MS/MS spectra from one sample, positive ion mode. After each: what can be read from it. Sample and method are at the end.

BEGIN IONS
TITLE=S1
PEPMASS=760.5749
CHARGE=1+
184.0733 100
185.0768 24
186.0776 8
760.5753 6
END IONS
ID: Likely the lipid PC 34:2 (C42H80NO8P, [M+H]+). The selected precursor is its M+2 isotope peak. Eluted at 472 s. Collision energy 22.5.

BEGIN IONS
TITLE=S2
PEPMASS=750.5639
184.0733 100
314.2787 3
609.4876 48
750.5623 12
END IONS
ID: Ion C40H81NO9P+, likely [M+H]+ of C40H80NO9P; structure open. Class: Glycerophospholipids. The spectrum may be mixed. Eluted at 441 s. Collision energy 22.5.
Assigned peaks: 750.5623 = C40H81NO9P+ precursor | 609.4876 = C33H70O7P+ (C7H11NO2 lost) | 184.0733 = C5H15NO4P+

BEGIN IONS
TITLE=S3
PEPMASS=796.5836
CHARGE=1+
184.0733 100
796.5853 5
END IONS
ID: Best ion formula, uncertain: C45H83NO8P+. Eluted at 490 s. Collision energy 22.5.
Assigned peaks: 796.5853 = C45H83NO8P+ precursor | 184.0733 = C5H15NO4P+

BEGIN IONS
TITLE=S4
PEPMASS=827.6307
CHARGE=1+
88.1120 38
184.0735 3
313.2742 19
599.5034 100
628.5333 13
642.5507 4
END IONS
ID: Best ion formula, uncertain: C46H88N2O8P+. This ion alone may not settle the call. Eluted at 487 s. Collision energy 22.5.
Assigned peaks: 599.5034 = C39H67O4+ | 313.2742 = C19H37O3+ | 88.1120 = C5H14N+

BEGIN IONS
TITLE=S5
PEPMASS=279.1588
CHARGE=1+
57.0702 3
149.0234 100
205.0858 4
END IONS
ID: Ion C16H23O4+, likely [M+H]+ of C16H22O4; structure open. Eluted at 452 s. Collision energy 22.5.
Assigned peaks: 149.0234 = C8H5O3+ (C8H18O lost)
Candidates for C16H22O4 [M+H]+, with the chance of each: Dibutyl phthalate, CCCCOC(=O)c1ccccc1C(=O)OCCCC (44%) | Diisobutyl phthalate, CC(C)COC(=O)c1ccccc1C(=O)OCC(C)C (9%) | Butyl isobutyl phthalate, CCCCOC(=O)c1ccccc1C(=O)OCC(C)C (6%) | Octyl hydrogen phthalate, CCCCCCCCOC(=O)c1ccccc1C(=O)O (6%) | none of these (35%)

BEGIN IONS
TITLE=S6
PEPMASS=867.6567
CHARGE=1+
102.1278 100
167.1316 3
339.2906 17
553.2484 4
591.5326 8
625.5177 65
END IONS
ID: Best ion formula, uncertain: C47H93N2NaO8P+. This ion alone may not settle the call. Eluted at 491 s. Collision energy 22.5.
Assigned peaks: 102.1278 = C6H16N+

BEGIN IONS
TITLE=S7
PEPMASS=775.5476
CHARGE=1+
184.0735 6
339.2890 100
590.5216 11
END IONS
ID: Ion C42H80O10P+, likely [M+H]+ of C42H79O10P; structure open. Class: Glycerophospholipids. Eluted at 452 s. Collision energy 22.5.
Assigned peaks: 339.2890 = C21H39O3+

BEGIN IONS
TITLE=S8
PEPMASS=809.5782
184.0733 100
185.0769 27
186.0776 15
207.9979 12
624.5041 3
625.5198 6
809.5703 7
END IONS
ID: Best ion formula, uncertain: C45H82N2O8P+. This ion alone may not settle the call. Eluted at 450 s. Collision energy 22.5.
Assigned peaks: 184.0733 = C5H15NO4P+

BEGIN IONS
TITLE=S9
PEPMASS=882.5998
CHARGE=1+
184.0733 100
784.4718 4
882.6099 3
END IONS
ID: Likely the lipid PC 44:10 (C52H84NO8P, [M+H]+). Eluted at 447 s. Collision energy 22.5.
Assigned peaks: 882.6099 = C52H85NO8P+ precursor | 184.0733 = C5H15NO4P+

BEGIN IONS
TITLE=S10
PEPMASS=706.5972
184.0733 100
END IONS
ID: The ion is C39H82N2O6P+. Class: Sphingolipids. The selected precursor is its M+1 isotope peak. The spectrum may be mixed. Eluted at 468 s. Collision energy 22.5.

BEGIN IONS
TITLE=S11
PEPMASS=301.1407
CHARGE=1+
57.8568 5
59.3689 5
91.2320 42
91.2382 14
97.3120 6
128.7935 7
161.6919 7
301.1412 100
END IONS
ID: The ion is C16H22NaO4+. This ion alone may not settle the call. Eluted at 455 s. Collision energy 22.5.

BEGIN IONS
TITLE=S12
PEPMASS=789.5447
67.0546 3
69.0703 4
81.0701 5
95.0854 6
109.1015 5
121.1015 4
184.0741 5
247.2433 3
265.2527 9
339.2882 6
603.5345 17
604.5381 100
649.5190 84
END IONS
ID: Best ion formula, uncertain: C42H79NO10P+. The selected precursor is its M+1 isotope peak. Eluted at 478 s. Collision energy 22.5.

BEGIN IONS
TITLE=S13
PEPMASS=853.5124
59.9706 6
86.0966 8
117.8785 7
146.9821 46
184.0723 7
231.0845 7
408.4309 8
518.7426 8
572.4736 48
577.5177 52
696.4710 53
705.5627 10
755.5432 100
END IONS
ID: Best ion formula, uncertain: C48H79KO8P+. This ion alone may not settle the call. Eluted at 467 s. Collision energy 22.5.
Assigned peaks: 577.5177 = C37H69O4+

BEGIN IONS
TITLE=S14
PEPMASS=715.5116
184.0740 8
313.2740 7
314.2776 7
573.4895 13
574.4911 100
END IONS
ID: The ion is C39H73NO8P+. The selected precursor is its M+1 isotope peak. Eluted at 464 s. Collision energy 22.5.

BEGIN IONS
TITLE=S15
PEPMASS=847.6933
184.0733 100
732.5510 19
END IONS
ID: Likely the lipid PC 39:1 (C47H92NO8P, [M+NH4]+). Eluted at 468 s. Collision energy 22.5.
Assigned peaks: 732.5510 = C40H79NO8P+ (C7H17N lost) | 184.0733 = C5H15NO4P+

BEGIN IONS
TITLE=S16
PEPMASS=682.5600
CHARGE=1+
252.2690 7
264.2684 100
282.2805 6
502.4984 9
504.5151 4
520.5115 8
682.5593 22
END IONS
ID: Likely the lipid HexCer 34:1;O2 (C40H77NO8, [M+H-H2O]+). Eluted at 478 s. Collision energy 22.5.
Assigned peaks: 682.5593 = C40H76NO7+ precursor | 520.5115 = C34H66NO2+ (C6H10O5 lost) | 502.4984 = C34H64NO+ (C6H12O6 lost) | 282.2805 = C18H36NO+ | 264.2684 = C18H34N+ | 252.2690 = C17H34N+

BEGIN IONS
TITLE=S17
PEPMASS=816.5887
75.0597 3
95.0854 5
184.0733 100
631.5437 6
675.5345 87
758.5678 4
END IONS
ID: Best ion formula, uncertain: C48H83NO7P+. This ion alone may not settle the call. The spectrum may be mixed. Eluted at 485 s. Collision energy 22.5.
Assigned peaks: 184.0733 = C5H15NO4P+ | 95.0854 = C7H11+

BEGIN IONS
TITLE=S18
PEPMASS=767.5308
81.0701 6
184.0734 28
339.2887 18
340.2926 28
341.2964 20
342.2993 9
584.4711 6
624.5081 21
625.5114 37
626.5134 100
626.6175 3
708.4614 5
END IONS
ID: Losses from the precursor: C2H8NO4P to 626.5134. Small ions: 81.0701 C6H9+. Formula: undetermined. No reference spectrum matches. Eluted at 451 s. Collision energy 22.5.

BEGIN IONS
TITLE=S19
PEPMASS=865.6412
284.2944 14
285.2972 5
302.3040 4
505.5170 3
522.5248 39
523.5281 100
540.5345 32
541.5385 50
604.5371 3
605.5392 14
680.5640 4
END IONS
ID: The ion is C46H90NO13+. The selected precursor is its M+1 isotope peak. Eluted at 480 s. Collision energy 22.5.

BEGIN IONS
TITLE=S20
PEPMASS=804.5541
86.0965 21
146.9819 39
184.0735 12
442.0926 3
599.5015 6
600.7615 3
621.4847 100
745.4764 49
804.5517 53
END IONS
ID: Ion C44H80NNaO8P+, likely [M+Na]+ of C44H80NO8P; structure open. Class: Glycerophospholipids. This scan alone may not settle the call. Eluted at 461 s. Collision energy 22.5.
Assigned peaks: 804.5517 = C44H80NNaO8P+ precursor | 745.4764 = C41H71NaO8P+ (C3H9N lost) | 146.9819 = C2H5NaO4P+ | 86.0965 = C5H12N+

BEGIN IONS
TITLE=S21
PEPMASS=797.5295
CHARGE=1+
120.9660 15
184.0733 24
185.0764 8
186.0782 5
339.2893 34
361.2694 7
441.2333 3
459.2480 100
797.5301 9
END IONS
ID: Best ion formula, uncertain: C42H79NaO10P+. Eluted at 451 s. Collision energy 22.5.
Assigned peaks: 797.5301 = C42H79NaO10P+ precursor | 361.2694 = C21H38NaO3+ | 339.2893 = C21H39O3+ | 184.0733 = C9H12O4+•

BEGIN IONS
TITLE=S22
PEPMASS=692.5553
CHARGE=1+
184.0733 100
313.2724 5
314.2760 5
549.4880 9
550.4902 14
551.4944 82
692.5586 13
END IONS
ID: Likely the lipid PC O-30:0 (C38H78NO7P, [M+H]+). This scan alone may not settle the call. The spectrum may be mixed. Eluted at 492 s. Collision energy 22.5.
Assigned peaks: 692.5586 = C38H79NO7P+ precursor | 549.4880 = C35H65O4+ (C3H14NO3P lost) | 313.2724 = C19H37O3+ | 184.0733 = C5H15NO4P+

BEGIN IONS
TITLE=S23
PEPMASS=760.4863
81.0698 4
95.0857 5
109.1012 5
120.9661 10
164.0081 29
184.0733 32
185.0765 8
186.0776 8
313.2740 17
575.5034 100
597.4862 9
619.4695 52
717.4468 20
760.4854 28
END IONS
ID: The ion is C41H72NNaO8P+. Class: Glycerophospholipids. This scan alone may not settle the call. The spectrum may be mixed. Eluted at 446 s. Collision energy 22.5.
Assigned peaks: 760.4854 = C41H72NNaO8P+ precursor | 717.4468 = C39H67NaO8P+ (C2H5N lost) | 619.4695 = C39H64NaO4+ (C2H8NO4P lost) | 313.2740 = C19H37O3+ | 164.0081 = C2H8NNaO4P+ | 109.1012 = C8H13+ | 95.0857 = C7H11+ | 81.0698 = C6H9+

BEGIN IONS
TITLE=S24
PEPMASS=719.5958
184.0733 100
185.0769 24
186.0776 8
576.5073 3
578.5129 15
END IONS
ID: Likely the lipid SM 35:1;O2 (C40H81N2O6P, [M+H]+). The selected precursor is its M+2 isotope peak. Eluted at 485 s. Collision energy 22.5.

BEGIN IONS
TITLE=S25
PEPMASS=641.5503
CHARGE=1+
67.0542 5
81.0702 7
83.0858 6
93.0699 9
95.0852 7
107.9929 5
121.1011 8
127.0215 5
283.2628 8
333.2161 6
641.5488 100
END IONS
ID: Best ion formula, uncertain: C42H73O4+. Eluted at 474 s. Collision energy 22.5.
Assigned peaks: 641.5488 = C42H73O4+ precursor | 283.2628 = C18H35O2+ | 121.1011 = C9H13+ | 95.0852 = C7H11+ | 93.0699 = C7H9+ | 83.0858 = C6H11+ | 81.0702 = C6H9+ | 67.0542 = C5H7+

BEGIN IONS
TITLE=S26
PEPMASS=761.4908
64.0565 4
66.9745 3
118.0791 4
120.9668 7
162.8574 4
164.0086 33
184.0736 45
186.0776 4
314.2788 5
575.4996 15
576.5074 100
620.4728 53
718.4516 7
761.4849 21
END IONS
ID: Best ion formula, uncertain: C41H72NNaO8P+. Class: Glycerophospholipids. The selected precursor is its M+1 isotope peak. Eluted at 448 s. Collision energy 22.5.

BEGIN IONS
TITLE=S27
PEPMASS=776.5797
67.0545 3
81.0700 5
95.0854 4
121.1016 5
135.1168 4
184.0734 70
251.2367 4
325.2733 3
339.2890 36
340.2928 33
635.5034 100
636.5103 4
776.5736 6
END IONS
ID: Best ion formula, uncertain: C42H83NO9P+. Class: Glycerophospholipids. This scan alone may not settle the call. The spectrum may be mixed. Eluted at 447 s. Collision energy 22.5.
Assigned peaks: 776.5736 = C42H83NO9P+ precursor | 635.5034 = C35H72O7P+ (C7H11NO2 lost) | 339.2890 = C21H39O3+ | 251.2367 = C17H31O+ | 184.0734 = C5H15NO4P+ | 121.1016 = C9H13+ | 81.0700 = C6H9+

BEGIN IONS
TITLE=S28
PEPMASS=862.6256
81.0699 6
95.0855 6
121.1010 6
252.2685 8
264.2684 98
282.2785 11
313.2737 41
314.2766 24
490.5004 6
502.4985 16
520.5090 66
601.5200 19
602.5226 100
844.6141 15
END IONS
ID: The ion is C46H88NO13+. Class: Sphingolipids. The spectrum may be mixed. Eluted at 456 s. Collision energy 22.5.
Assigned peaks: 844.6141 = C46H86NO12+ (H2O lost) | 520.5090 = C34H66NO2+ | 502.4985 = C34H64NO+ | 490.5004 = C33H64NO+ | 313.2737 = C19H37O3+ | 282.2785 = C18H36NO+ | 264.2684 = C18H34N+ | 252.2685 = C17H34N+ | 121.1010 = C9H13+ | 95.0855 = C7H11+ | 81.0699 = C6H9+

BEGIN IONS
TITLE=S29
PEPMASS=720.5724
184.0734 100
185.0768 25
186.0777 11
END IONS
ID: Likely the lipid SM 34:1;O3 (C39H79N2O7P, [M+H]+). The selected precursor is its M+1 isotope peak. The spectrum may be mixed. Eluted at 438 s. Collision energy 22.5.

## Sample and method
Organism or sample type: Homo sapiens
Mass spectrometer: Thermo Q Exactive Orbitrap
Study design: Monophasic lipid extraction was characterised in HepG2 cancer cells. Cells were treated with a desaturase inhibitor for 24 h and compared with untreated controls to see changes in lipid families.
Sample metadata: treatment: untreated control; material: HepG2 cells; method: Reversed phase; Acquity CSH C18 (100 x 2.1mm, 1.7um); strain: HepG2; time: 24 h
Title: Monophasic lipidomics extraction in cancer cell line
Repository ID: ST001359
